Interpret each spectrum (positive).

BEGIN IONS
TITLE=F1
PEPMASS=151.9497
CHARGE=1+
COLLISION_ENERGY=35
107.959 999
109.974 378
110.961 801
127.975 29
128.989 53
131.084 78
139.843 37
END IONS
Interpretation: Likely inorganic or metal-containing ion. Estimated probability 0.65. tR 307 s.

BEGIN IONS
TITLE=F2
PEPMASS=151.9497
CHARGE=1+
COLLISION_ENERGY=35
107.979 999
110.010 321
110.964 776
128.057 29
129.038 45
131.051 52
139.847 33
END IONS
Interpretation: Likely inorganic or metal-containing ion. Estimated probability 0.65. tR 309 s.

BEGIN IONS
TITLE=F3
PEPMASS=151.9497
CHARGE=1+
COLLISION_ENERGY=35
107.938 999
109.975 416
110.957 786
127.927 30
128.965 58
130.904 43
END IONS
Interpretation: Likely inorganic or metal-containing ion. Estimated probability 0.65. tR 311 s.

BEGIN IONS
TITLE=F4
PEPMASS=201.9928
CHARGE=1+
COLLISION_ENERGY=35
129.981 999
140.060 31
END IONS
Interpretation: Likely inorganic or metal-containing ion. Estimated probability 0.65. tR 314 s.

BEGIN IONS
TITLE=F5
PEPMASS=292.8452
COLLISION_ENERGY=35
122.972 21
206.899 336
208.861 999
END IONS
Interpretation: Likely inorganic or metal-containing ion. Estimated probability 0.65. tR 321 s.

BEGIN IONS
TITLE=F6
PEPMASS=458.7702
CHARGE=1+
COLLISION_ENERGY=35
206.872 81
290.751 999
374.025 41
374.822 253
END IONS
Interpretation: Likely inorganic or metal-containing ion. Estimated probability 0.65. tR 322 s.

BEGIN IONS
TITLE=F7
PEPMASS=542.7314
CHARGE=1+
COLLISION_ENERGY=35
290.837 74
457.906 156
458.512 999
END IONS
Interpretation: Likely inorganic or metal-containing ion. This scan alone may not settle the call. Estimated probability 0.78. tR 323 s.

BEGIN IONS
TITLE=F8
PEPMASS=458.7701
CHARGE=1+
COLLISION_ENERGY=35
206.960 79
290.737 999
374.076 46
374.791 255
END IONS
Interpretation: Likely inorganic or metal-containing ion. Estimated probability 0.65. tR 324 s.

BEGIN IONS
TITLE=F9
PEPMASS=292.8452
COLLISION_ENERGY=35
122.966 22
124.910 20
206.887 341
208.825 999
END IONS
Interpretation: Likely inorganic or metal-containing ion. Estimated probability 0.65. tR 324 s.

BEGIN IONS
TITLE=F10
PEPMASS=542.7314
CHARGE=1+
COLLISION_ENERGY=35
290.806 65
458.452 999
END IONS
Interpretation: Likely inorganic or metal-containing ion. This scan alone may not settle the call. Estimated probability 0.78. tR 325 s.

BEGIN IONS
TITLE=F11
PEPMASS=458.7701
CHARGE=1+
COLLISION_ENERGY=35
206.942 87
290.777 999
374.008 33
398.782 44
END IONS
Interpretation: Likely inorganic or metal-containing ion. Estimated probability 0.65. tR 325 s.

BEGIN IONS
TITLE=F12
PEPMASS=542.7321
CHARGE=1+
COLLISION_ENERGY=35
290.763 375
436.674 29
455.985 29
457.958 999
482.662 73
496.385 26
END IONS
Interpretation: Likely inorganic or metal-containing ion. Estimated probability 0.65. tR 328 s.

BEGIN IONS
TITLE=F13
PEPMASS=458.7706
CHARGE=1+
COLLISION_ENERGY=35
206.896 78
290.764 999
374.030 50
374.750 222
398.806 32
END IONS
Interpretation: Likely inorganic or metal-containing ion. Estimated probability 0.80. tR 329 s.

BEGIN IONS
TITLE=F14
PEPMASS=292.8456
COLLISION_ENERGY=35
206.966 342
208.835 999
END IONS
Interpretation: Likely inorganic or metal-containing ion. Estimated probability 0.65. tR 329 s.

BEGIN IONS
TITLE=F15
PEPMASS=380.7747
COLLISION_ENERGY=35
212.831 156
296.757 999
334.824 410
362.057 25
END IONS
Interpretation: Likely inorganic or metal-containing ion. Estimated probability 0.80. tR 334 s.

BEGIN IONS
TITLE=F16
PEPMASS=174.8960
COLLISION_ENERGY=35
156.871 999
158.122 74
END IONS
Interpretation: Likely inorganic or metal-containing ion. Estimated probability 0.65. tR 335 s.

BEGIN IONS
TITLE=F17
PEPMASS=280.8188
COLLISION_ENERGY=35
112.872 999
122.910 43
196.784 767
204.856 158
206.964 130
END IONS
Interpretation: Likely inorganic or metal-containing ion. Estimated probability 0.65. tR 340 s.

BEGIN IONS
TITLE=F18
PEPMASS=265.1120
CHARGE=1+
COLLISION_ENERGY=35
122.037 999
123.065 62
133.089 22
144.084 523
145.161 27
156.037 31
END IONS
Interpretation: [M]+ of C12H17N4OS, probably Thiamine, Cc1ncc(C[n+]2csc(CCO)c2C)c(N)n1. Likely class: Diazines. This scan alone may not settle the call. Estimated probability 0.82. tR 343 s.
Possible structures for C12H17N4OS [M]+ (probability): Thiamine, Cc1ncc(C[n+]2csc(CCO)c2C)c(N)n1 (82%) | something else (18%)
Fragment ions: 123.065: C5H7N4+ | 144.084: C7H14NS+

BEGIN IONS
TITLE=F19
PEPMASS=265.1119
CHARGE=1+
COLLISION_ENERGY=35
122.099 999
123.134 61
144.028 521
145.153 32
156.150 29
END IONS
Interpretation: The ion is C12H17N4OS+. This scan alone may not settle the call. Much of the strong signal is not assigned to this ion. tR 345 s.

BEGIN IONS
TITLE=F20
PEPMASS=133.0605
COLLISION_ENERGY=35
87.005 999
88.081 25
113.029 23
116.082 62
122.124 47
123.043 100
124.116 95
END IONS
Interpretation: Ion formula probably C4H9N2O3+. Much of the strong signal is not assigned to this ion. tR 345 s.

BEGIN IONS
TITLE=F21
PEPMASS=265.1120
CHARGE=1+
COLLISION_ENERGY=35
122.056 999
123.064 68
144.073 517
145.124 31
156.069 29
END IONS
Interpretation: The ion is C12H17N4OS+. This scan alone may not settle the call. Much of the strong signal is not assigned to this ion. tR 347 s.

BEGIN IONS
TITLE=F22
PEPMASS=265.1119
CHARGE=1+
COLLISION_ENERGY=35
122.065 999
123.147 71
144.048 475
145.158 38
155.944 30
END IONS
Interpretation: Ion formula probably C12H17N4OS+. This scan alone may not settle the call. Much of the strong signal is not assigned to this ion. tR 348 s.

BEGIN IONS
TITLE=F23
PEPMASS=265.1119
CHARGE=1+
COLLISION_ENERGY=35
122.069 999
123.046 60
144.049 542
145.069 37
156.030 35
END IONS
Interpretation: Ion formula probably C12H17N4OS+. Much of the strong signal is not assigned to this ion. tR 350 s.

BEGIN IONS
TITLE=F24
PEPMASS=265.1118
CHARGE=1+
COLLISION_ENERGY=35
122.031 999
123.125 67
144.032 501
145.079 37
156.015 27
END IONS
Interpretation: The ion is C12H17N4OS+. This scan alone may not settle the call. Much of the strong signal is not assigned to this ion. tR 351 s.

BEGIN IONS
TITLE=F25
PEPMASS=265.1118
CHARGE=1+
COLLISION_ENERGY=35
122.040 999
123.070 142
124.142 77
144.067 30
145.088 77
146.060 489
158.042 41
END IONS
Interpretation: The ion is C12H17N4OS+. This scan alone may not settle the call. Much of the strong signal is not assigned to this ion. tR 352 s.

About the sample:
Listed for the study as a whole: Physcomitrium patens, blank sample
Mass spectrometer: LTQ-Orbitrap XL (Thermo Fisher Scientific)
Sample metadata: treatment: 34S treatment; strain: Gransden; tissue: gametophore
Data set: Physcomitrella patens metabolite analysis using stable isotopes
